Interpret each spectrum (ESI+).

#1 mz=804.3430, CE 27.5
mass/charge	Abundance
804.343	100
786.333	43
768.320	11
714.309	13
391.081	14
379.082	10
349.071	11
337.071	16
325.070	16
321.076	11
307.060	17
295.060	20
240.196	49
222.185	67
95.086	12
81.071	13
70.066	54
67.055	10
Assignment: Mass differences fit H2O to 786.333. Low-mass fragments fit 95.086 C7H11+, 81.071 C6H9+. No confident formula. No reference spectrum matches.

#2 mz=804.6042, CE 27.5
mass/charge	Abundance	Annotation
285.278	5
221.139	3
177.112	20	C8H17O4+
133.086	47	C6H13O3+
131.071	4
130.087	3
117.091	8	C6H13O2+
107.071	4
99.117	3
97.102	5	C7H13+
89.060	100	C4H9O2+
87.045	11	C4H7O2+
85.102	19	C6H13+
83.086	5	C6H11+
73.066	10	C4H9O+
71.086	29	C5H11+
69.071	6	C5H9+
57.071	35	C4H9+
Assignment: Tentatively CCCCCCCCCCCCCCOCCOCCOCCOCCOCCOCCOCCOCCOCCOCCOCCOCCOCCO or a related isomer (C40H82O14, [M+NH4]+). Class: Organooxygen compounds. Estimated probability 0.52.
Ranked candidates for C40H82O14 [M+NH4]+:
- CCCCCCCCCCCCCCOCCOCCOCCOCCOCCOCCOCCOCCOCCOCCOCCOCCOCCO: 0.52
- none of these: 0.48

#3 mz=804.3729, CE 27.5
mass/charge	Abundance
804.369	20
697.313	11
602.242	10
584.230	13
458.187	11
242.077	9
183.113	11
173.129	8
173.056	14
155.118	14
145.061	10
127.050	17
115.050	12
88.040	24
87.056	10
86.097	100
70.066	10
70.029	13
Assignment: Low-mass fragments fit 173.129 C8H17N2O2+, 173.056 C6H9N2O4+, 155.118 C8H15N2O+, 145.061 C5H9N2O3+, 127.050 C5H7N2O2+, 115.050 C4H7N2O2+, 88.040 C3H6NO2+, 87.056 C3H7N2O+, 86.097 C5H12N+. Possible markers: 86.097 (leucine or isoleucine immonium). No confident formula. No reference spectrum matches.
